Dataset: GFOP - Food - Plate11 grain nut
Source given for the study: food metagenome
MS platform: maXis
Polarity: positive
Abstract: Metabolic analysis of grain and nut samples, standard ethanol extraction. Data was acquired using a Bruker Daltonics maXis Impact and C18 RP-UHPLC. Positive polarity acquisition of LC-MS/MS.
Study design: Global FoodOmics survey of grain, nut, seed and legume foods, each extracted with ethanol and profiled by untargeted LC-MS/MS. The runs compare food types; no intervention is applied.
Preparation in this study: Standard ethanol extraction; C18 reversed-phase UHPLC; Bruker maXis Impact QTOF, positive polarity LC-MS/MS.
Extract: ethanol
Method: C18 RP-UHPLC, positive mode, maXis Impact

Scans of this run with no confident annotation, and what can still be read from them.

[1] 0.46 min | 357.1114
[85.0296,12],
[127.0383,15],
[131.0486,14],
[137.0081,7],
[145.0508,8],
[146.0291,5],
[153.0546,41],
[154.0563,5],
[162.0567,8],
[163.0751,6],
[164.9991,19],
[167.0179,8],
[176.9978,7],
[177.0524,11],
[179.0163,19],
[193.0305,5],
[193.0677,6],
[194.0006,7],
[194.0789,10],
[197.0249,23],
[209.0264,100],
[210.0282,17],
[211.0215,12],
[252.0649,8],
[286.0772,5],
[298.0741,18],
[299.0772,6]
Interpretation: C15H21N2O6S+; most likely C15H20N2O6S as [M+H]+. No structure assigned. Estimated probability 0.87.
Peak formulas, by exact mass: m/z 298.0741 C13H16NO5S+ loss of C2H5NO; m/z 252.0649 C15H10NO3+ loss of H11NO3S; m/z 211.0215 C13H7OS+ loss of C2H14N2O5; m/z 209.0264 C10H9O3S+ loss of C5H12N2O3; m/z 193.0677 C11H13OS+ loss of C4H8N2O5; m/z 179.0163 C9H7O2S+ loss of C6H14N2O4; m/z 163.0751 C10H11O2+ loss of C5H10N2O4S; m/z 153.0546 C8H9O3+; m/z 137.0081 C3H5O6+; m/z 131.0486 C9H7O+; m/z 127.0383 C6H7O3+

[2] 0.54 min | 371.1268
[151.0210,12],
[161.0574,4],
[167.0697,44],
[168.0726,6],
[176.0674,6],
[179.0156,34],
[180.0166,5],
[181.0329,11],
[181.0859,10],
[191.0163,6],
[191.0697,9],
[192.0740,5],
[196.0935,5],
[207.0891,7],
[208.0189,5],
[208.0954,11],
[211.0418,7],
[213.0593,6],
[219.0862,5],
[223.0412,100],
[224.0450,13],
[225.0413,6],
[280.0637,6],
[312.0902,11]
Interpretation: C16H23N2O6S+; most likely C16H22N2O6S as [M+H]+. No structure assigned. Estimated probability 0.86.
Peak formulas, by exact mass: m/z 312.0902 C14H18NO5S+ loss of C2H5NO; m/z 280.0637 C13H14NO4S+ loss of C3H9NO2; m/z 223.0412 C11H11O3S+ loss of C5H12N2O3; m/z 219.0862 C9H15O6+ loss of C7H8N2S; m/z 211.0418 C10H11O3S+ loss of C6H12N2O3; m/z 191.0697 C11H11O3+ loss of C5H12N2O3S; m/z 191.0163 C10H7O2S+ loss of C6H16N2O4; m/z 181.0859 C10H13O3+ loss of C6H10N2O3S; m/z 179.0156 C9H7O2S+ loss of C7H16N2O4; m/z 167.0697 C9H11O3+; m/z 151.0210 C8H7OS+

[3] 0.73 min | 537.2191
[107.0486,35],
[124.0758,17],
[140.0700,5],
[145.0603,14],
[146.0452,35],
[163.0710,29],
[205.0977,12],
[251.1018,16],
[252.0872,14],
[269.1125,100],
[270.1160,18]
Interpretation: The ion at 269.1125 would be the monomer if this is a proton-bound dimer. Small ions: 145.0603 C5H9N2O3+, 124.0758 C7H10NO+. No formula scored well. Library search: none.

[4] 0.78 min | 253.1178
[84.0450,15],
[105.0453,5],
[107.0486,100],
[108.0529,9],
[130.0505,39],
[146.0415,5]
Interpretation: [M+H]+ of C12H16N2O4; a weak lead is NC(CCC(=O)NCc1ccccc1O)C(=O)O or something close to it. Class: Carboxylic acids and derivatives. Estimated probability 0.51.
Peak formulas, by exact mass: m/z 130.0505 C5H8NO3+ loss of C7H9NO; m/z 107.0486 C7H7O+ loss of C5H10N2O3; m/z 105.0453 C6H5N2+ loss of C6H12O4; m/z 84.0450 C4H6NO+ loss of C8H11NO3
Possible structures for C12H16N2O4 [M+H]+ (probability): NC(CCC(=O)NCc1ccc(O)cc1)C(=O)O 30%; NC(CCC(=O)NCc1ccccc1O)C(=O)O 7%; none of these 63%

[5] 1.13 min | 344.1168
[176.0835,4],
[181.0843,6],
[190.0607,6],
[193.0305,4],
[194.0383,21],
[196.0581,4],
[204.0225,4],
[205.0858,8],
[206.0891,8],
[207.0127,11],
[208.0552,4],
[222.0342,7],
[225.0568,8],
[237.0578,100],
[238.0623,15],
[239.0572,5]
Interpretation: Reads as calcium adduct ion (CaC17H22NO4+). Estimated probability 0.51.

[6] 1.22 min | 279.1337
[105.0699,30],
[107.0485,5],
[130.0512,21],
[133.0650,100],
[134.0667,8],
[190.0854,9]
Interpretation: Best ion formula, uncertain: C14H19N2O4+. Class: Carboxylic acids and derivatives. Estimated probability 0.79.
Peak formulas, by exact mass: m/z 190.0854 C11H12NO2+ loss of C3H7NO2; m/z 133.0650 C9H9O+ loss of C5H10N2O3; m/z 107.0485 C7H7O+ loss of C7H12N2O3; m/z 105.0699 C8H9+ loss of C6H10N2O4
Possible structures for C14H18N2O4 [M+H]+ (probability): NC(=O)CCC(NCC=Cc1ccc(O)cc1)C(=O)O (in silico) 10%; none of these 90%

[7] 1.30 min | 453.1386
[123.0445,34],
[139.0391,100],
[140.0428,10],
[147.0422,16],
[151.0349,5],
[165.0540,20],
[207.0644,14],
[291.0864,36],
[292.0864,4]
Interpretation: [M+H]+ of C21H24O11; a weak lead is Catechin 7-O-glucopyranoside, OCC1OC(Oc2cc(O)c3c(c2)OC(c2ccc(O)c(O)c2)C(O)C3)C(O)C(O)C1O or something close to it. Class: Flavonoids. Estimated probability 0.53.
Peak formulas, by exact mass: m/z 291.0864 C15H15O6+ loss of C6H10O5; m/z 207.0644 C11H11O4+; m/z 165.0540 C9H9O3+; m/z 139.0391 C7H7O3+; m/z 123.0445 C7H7O2+
Possible structures for C21H24O11 [M+H]+ (probability): Catechin 7-O-glucopyranoside, OCC1OC(Oc2cc(O)c3c(c2)OC(c2ccc(O)c(O)c2)C(O)C3)C(O)C(O)C1O 48%; Catechin-5-O-glucoside, OCC1OC(Oc2cc(O)cc3c2CC(O)C(c2ccc(O)c(O)c2)O3)C(O)C(O)C1O 17%; Catechin 4'-O-glucopyranoside, OCC1OC(Oc2ccc(C3Oc4cc(O)cc(O)c4CC3O)cc2O)C(O)C(O)C1O 7%; Catechin 3'-glucoside, OCC1OC(Oc2cc(C3Oc4cc(O)cc(O)c4CC3O)ccc2O)C(O)C(O)C1O 5%; none of these 23%

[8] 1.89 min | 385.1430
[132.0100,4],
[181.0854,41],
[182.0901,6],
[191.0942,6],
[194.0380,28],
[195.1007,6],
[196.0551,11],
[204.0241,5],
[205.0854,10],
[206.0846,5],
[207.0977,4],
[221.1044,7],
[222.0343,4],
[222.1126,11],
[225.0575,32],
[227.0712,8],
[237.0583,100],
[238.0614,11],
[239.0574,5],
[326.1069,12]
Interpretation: Best ion formula, uncertain: C17H25N2O6S+. Estimated probability 0.72.
Peak formulas, by exact mass: m/z 326.1069 C15H20NO5S+ loss of C2H5NO; m/z 237.0583 C12H13O3S+ loss of C5H12N2O3; m/z 227.0712 C14H11O3+ loss of C3H14N2O3S; m/z 225.0575 C11H13O3S+ loss of C6H12N2O3; m/z 222.1126 C12H16NO3+ loss of C5H9NO3S; m/z 207.0977 C7H15N2O5+ loss of C10H10OS; m/z 206.0846 C8H16NO3S+ loss of C9H9NO3; m/z 205.0854 C12H13O3+ loss of C5H12N2O3S; m/z 196.0551 C10H12O2S+•; m/z 195.1007 C11H15O3+ loss of C6H10N2O3S; m/z 181.0854 C10H13O3+

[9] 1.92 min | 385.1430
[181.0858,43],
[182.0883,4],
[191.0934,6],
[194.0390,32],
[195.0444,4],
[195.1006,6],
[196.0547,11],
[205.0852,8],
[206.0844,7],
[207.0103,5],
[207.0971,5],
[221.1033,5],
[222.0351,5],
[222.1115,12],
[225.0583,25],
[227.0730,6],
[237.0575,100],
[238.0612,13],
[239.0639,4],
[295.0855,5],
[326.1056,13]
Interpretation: Best ion formula, uncertain: C17H25N2O6S+. Estimated probability 0.72.
Peak formulas, by exact mass: m/z 326.1056 C15H20NO5S+ loss of C2H5NO; m/z 237.0575 C12H13O3S+ loss of C5H12N2O3; m/z 227.0730 C11H15O3S+ loss of C6H10N2O3; m/z 225.0583 C11H13O3S+ loss of C6H12N2O3; m/z 222.1115 C12H16NO3+ loss of C5H9NO3S; m/z 207.0971 C7H15N2O5+ loss of C10H10OS; m/z 207.0103 C10H7O3S+ loss of C7H18N2O3; m/z 206.0844 C8H16NO3S+ loss of C9H9NO3; m/z 205.0852 C12H13O3+ loss of C5H12N2O3S; m/z 196.0547 C10H12O2S+•; m/z 195.1006 C11H15O3+ loss of C6H10N2O3S; m/z 194.0390 C10H10O2S+•; m/z 181.0858 C10H13O3+

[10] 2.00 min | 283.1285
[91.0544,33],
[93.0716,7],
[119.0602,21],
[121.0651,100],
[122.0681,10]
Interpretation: Tentative formulas, best first: C13H19N2O5+, score 0.82. The first would be C13H18N2O5 as [M+H]+. Under C13H19N2O5+: fragments: 121.0651 C8H9O+, 119.0602 C7H7N2+, 91.0544 C7H7+. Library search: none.

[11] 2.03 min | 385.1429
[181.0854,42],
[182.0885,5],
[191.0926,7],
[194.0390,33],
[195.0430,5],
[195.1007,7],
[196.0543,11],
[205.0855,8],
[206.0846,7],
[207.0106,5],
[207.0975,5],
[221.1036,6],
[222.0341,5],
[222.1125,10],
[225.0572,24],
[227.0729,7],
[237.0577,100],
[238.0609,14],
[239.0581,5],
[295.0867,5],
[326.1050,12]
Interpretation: Best ion formula, uncertain: C17H25N2O6S+. Estimated probability 0.72.
Peak formulas, by exact mass: m/z 326.1050 C15H20NO5S+ loss of C2H5NO; m/z 239.0581 C8H15O6S+ loss of C9H10N2; m/z 237.0577 C12H13O3S+ loss of C5H12N2O3; m/z 227.0729 C11H15O3S+ loss of C6H10N2O3; m/z 225.0572 C11H13O3S+ loss of C6H12N2O3; m/z 222.1125 C12H16NO3+ loss of C5H9NO3S; m/z 207.0975 C7H15N2O5+ loss of C10H10OS; m/z 207.0106 C10H7O3S+ loss of C7H18N2O3; m/z 206.0846 C8H16NO3S+ loss of C9H9NO3; m/z 205.0855 C12H13O3+ loss of C5H12N2O3S; m/z 196.0543 C10H12O2S+•; m/z 195.1007 C11H15O3+ loss of C6H10N2O3S; m/z 194.0390 C10H10O2S+•; m/z 181.0854 C10H13O3+

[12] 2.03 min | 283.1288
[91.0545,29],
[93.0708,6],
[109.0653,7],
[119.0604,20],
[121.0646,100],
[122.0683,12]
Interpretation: Tentative formulas, best first: C13H19N2O5+, score 0.80. The first would be C13H18N2O5 as [M+H]+. Under C13H19N2O5+: fragment formulas: 121.0646 C8H9O+, 119.0604 C7H7N2+, 109.0653 C7H9O+, 91.0545 C7H7+. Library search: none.

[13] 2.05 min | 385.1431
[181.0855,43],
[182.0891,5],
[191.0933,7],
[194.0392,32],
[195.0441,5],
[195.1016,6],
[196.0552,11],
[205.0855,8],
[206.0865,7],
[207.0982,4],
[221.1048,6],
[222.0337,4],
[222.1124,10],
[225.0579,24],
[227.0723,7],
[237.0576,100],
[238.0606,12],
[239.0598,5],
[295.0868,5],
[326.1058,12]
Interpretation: Best ion formula, uncertain: C17H25N2O6S+. Estimated probability 0.72.
Peak formulas, by exact mass: m/z 326.1058 C15H20NO5S+ loss of C2H5NO; m/z 237.0576 C12H13O3S+ loss of C5H12N2O3; m/z 227.0723 C11H15O3S+ loss of C6H10N2O3; m/z 225.0579 C11H13O3S+ loss of C6H12N2O3; m/z 222.1124 C12H16NO3+ loss of C5H9NO3S; m/z 207.0982 C7H15N2O5+ loss of C10H10OS; m/z 205.0855 C12H13O3+ loss of C5H12N2O3S; m/z 196.0552 C10H12O2S+•; m/z 195.1016 C11H15O3+ loss of C6H10N2O3S; m/z 194.0392 C10H10O2S+•; m/z 181.0855 C10H13O3+

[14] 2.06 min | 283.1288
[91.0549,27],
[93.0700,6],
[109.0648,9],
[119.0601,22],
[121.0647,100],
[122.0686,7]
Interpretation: Tentative formulas, best first: C13H19N2O5+, score 0.90. The first would be C13H18N2O5 as [M+H]+. Under C13H19N2O5+: peaks explained: 121.0647 C8H9O+, 119.0601 C7H7N2+, 109.0648 C7H9O+, 93.0700 C7H9+, 91.0549 C7H7+. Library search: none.

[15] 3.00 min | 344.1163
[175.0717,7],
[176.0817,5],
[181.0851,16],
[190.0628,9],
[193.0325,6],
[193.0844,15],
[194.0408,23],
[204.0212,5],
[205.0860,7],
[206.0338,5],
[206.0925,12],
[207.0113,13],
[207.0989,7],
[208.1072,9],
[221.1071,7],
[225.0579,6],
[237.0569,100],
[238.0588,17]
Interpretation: Reads as calcium adduct ion (CaC17H22NO4+). Estimated probability 0.51.
